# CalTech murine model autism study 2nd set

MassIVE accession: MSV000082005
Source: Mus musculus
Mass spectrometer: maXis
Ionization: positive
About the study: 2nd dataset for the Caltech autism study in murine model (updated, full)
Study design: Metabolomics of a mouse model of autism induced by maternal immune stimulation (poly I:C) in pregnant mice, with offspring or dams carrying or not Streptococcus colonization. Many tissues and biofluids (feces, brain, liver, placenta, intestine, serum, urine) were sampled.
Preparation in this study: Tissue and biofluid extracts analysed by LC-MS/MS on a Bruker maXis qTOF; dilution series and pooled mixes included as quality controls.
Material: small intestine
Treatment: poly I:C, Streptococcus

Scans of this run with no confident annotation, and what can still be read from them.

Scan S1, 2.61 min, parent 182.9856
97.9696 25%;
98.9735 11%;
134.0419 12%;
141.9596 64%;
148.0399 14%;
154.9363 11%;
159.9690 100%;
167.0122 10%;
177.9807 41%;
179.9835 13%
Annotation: Likely inorganic or metal-containing ion.

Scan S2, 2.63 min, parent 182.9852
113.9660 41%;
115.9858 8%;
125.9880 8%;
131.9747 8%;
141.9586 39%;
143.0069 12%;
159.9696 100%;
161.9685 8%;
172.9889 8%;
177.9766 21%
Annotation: Likely inorganic or metal-containing ion.

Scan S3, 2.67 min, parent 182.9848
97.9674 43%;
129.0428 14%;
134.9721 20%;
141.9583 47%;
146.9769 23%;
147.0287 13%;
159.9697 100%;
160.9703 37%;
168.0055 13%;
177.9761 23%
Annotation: Likely inorganic or metal-containing ion.

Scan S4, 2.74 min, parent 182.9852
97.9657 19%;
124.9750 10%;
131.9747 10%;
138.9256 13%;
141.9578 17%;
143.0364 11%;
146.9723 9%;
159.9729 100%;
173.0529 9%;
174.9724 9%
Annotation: Likely inorganic or metal-containing ion.

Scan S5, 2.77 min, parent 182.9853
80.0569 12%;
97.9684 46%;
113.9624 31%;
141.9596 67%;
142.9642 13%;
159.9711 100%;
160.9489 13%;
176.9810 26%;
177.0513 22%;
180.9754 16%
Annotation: Likely inorganic or metal-containing ion.

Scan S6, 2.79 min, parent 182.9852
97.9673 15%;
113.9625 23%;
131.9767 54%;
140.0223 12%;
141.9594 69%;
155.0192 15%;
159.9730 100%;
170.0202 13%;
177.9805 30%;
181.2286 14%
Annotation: Likely inorganic or metal-containing ion.

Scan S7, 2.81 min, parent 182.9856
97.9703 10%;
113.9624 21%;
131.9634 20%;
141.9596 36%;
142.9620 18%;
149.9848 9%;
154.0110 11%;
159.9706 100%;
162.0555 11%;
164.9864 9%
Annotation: Likely inorganic or metal-containing ion.

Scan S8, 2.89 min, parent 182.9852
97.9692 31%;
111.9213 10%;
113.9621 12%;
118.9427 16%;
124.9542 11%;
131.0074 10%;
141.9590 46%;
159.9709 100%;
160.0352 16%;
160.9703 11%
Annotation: Likely inorganic or metal-containing ion.

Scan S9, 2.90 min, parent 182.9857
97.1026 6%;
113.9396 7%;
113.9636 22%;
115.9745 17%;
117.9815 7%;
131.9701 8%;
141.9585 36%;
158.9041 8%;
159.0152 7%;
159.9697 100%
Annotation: Likely inorganic or metal-containing ion.

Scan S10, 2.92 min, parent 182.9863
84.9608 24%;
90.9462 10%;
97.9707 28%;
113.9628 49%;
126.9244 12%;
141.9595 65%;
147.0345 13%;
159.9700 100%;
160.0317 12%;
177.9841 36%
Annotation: Likely inorganic or metal-containing ion.

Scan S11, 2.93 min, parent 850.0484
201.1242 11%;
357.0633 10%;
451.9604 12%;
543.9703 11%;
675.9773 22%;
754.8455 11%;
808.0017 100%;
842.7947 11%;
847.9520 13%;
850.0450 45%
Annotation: Neutral losses: C3H6 to 808.0017.

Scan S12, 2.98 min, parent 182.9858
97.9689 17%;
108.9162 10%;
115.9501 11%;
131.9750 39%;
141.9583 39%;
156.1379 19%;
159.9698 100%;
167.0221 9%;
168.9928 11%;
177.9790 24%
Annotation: Likely inorganic or metal-containing ion.

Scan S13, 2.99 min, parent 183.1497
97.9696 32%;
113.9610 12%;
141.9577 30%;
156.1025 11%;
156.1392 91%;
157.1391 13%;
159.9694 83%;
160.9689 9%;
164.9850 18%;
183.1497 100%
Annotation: Likely formula C10H18N2O ([M+H]+, ion C10H19N2O+). Some main peaks are unassigned, so the spectrum may be mixed.

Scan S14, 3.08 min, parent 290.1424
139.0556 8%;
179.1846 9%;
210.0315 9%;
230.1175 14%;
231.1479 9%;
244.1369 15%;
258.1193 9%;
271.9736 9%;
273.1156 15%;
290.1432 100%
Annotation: Neutral losses: NH3 to 273.1156, CH2O2 to 244.1369.

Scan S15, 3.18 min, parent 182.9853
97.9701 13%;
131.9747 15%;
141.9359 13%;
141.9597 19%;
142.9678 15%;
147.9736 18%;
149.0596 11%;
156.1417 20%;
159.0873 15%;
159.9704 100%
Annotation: Likely inorganic or metal-containing ion. A better scan would help confirm this.

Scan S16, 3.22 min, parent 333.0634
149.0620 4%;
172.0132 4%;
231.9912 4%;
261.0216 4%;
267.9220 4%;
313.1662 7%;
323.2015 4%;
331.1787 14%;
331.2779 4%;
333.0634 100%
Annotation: Ion formula probably C12H14N4NaO4S+. Another ion of the same compound would help confirm this.

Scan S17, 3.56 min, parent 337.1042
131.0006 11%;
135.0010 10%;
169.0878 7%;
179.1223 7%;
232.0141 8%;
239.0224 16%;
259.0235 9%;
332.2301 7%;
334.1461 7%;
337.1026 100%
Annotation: Ion formula probably C18H18NaO5+. Another ion of the same compound would help confirm this.

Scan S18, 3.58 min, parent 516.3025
126.0221 36% = C2H8NO3S+;
159.1166 14% = C12H15+;
337.2538 23% = C24H33O+;
338.2539 9% = C16H36NO6+;
460.2512 9%;
462.2718 23%;
480.2783 100% = C26H42NO5S+;
481.2711 17%;
482.2840 8%;
498.2877 11% = C26H44NO6S+
Annotation: Likely taurohyocholic acid, CC(CCC(=O)NCCS(=O)(=O)O)C1CCC2C3C(O)C(O)C4CC(O)CCC4(C)C3CCC12C or a close isomer (C26H45NO7S, [M+H]+).
Chance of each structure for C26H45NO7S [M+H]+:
  taurohyocholic acid, CC(CCC(=O)NCCS(=O)(=O)O)C1CCC2C3C(O)C(O)C4CC(O)CCC4(C)C3CCC12C 32%
  CC(CCC(=O)NCCS(=O)(=O)O)C1CCC2C3(O)CCC4CC(O)CCC4(C)C3CC(O)C12C 4%
  CC(CCC(=O)NCCS(=O)(=O)O)C1CCC2(O)C3C(O)CC4CC(O)CCC4(C)C3CCC12C 4%
  not listed 60%

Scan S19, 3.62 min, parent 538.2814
126.0219 7% = C2H8NO3S+;
148.0045 63% = C2H7NNaO3S+;
413.2707 8%;
499.2511 12%;
499.7598 9%;
502.2640 25%;
518.2219 10%;
520.2682 19% = C26H43NNaO6S+;
536.2361 23%;
538.2827 100% = precursor
Annotation: Likely formula C26H45NO7S ([M+Na]+, ion C26H45NNaO7S+).
Chance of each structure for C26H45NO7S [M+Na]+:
  taurohyocholic acid, CC(CCC(=O)NCCS(=O)(=O)O)C1CCC2C3C(O)C(O)C4CC(O)CCC4(C)C3CCC12C 30%
  CC(CCC(=O)NCCS(=O)(=O)O)C1CCC2C3C(O)CC4CC(O)CCC4(C)C3C(O)CC12C 4%
  CC(CCC(=O)NCCS(=O)(=O)O)C1CCC2C3CC(O)C4CC(O)CCC4(C)C3CC(O)C12C 4%
  not listed 62%

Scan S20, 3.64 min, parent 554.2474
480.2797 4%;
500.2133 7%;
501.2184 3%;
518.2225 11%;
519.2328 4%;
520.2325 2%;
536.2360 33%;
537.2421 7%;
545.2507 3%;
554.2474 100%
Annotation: Neutral losses: H2O to 536.2360, 3 H2O to 500.2133.

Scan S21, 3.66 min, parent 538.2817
148.0046 56% = C2H7NNaO3S+;
395.2608 6%;
484.2493 9%;
499.7534 6%;
502.2613 28%;
508.2531 9%;
518.2207 11%;
520.2667 21%;
536.2332 12%;
538.2802 100% = precursor
Annotation: Likely formula C26H45NO7S ([M+Na]+, ion C26H45NNaO7S+). Likely class: Steroids and steroid derivatives.
Chance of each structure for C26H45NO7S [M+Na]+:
  taurohyocholic acid, CC(CCC(=O)NCCS(=O)(=O)O)C1CCC2C3C(O)C(O)C4CC(O)CCC4(C)C3CCC12C 30%
  CC(CCC(=O)NCCS(=O)(=O)O)C1CCC2C3C(O)CC4CC(O)CCC4(C)C3C(O)CC12C 4%
  CC(CCC(=O)NCCS(=O)(=O)O)C1CCC2C3CC(O)C4CC(O)CCC4(C)C3CC(O)C12C 4%
  not listed 62%

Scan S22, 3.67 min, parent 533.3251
126.0234 37%;
148.0040 26%;
197.1336 20% = C15H17+;
462.2711 22%;
478.2660 25%;
480.2765 100% = C26H42NO5S+;
481.2809 23%;
498.2894 29% = C26H44NO6S+;
508.2668 25%;
518.2324 23%
Annotation: [M+NH4]+ of C26H45NO7S; a weak lead is Taurocholic acid, CC(CCC(=O)NCCS(=O)(=O)O)C1CCC2C3C(O)CC4CC(O)CCC4(C)C3CC(O)C12C or something close to it.

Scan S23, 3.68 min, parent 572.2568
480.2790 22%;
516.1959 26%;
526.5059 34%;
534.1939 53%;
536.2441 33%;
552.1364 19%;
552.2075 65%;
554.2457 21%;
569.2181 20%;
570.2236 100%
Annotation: Neutral losses: H2O to 554.2457, C4H8 to 516.1959.

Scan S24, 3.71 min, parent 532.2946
126.0200 13%;
213.1677 10% = C13H25S+;
462.2651 8%;
478.2630 100% = C26H40NO5S+;
479.2667 24%;
480.2803 21%;
496.2751 37% = C26H42NO6S+;
498.2829 8%;
514.2850 32% = C26H44NO7S+;
532.2925 8% = precursor
Annotation: [M+H]+ of C26H45NO8S; a weak lead is CC(CC(O)C(=O)NCCS(=O)(=O)O)C1CCC2C3C(O)CC4CC(O)CCC4(C)C3CC(O)C12C or something close to it. Likely class: Steroids and steroid derivatives.
Chance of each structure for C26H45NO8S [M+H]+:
  CC(CC(O)C(=O)NCCS(=O)(=O)O)C1CCC2C3C(O)CC4CC(O)CCC4(C)C3CC(O)C12C 16%
  CC(CC(O)C(=O)NCCS(=O)(=O)O)C1CC(O)C2C3C(O)CC4CC(O)CCC4(C)C3CCC12C 3%
  not listed 81%

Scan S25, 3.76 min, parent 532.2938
126.0209 15%;
199.1454 13%;
253.1959 10% = C19H25+;
255.2129 13% = C16H31S+;
307.2426 11% = C23H31+;
478.2608 100% = C26H40NO5S+;
479.2617 20%;
496.2736 34% = C26H42NO6S+;
497.2723 11%;
514.2828 35% = C26H44NO7S+
Annotation: Likely formula C26H45NO8S ([M+H]+, ion C26H46NO8S+).
Chance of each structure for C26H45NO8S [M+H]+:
  CC(CC(O)C(=O)NCCS(=O)(=O)O)C1CCC2C3C(O)CC4CC(O)CCC4(C)C3CC(O)C12C 15%
  CC(CC(O)C(=O)NCCS(=O)(=O)O)C1CC(O)C2C3C(O)CC4CC(O)CCC4(C)C3CCC12C 3%
  not listed 82%

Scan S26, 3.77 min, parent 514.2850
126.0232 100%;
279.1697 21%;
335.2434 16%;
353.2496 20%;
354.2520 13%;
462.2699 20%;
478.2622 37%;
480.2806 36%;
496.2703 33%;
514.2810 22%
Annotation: Likely formula C26H43NO7S ([M+H]+, ion C26H44NO7S+).

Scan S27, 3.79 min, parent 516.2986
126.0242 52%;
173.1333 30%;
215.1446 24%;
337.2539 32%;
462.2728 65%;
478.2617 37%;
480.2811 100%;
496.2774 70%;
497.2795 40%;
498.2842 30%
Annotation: Ion formula probably C26H46NO7S+.

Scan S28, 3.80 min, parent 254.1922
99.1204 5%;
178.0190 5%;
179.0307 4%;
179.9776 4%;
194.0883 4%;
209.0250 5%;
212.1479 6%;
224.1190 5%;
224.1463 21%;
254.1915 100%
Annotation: Ion formula probably C18H24N+. A better scan would help confirm this.

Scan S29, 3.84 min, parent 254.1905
80.9483 5%;
121.1016 5% = C9H13+;
137.0111 6%;
212.9383 6%;
217.0897 6%;
224.1449 44% = C16H18N+;
225.1485 9%;
233.0106 4%;
238.2173 6%;
254.1905 100% = precursor
Annotation: Ion formula probably C18H24N+.

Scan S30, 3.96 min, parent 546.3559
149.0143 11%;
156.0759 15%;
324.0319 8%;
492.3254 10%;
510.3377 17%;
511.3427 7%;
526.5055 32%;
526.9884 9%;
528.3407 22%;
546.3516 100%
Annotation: Ion formula C30H48N3O6+; adduct and structure open. A better scan would help confirm this.
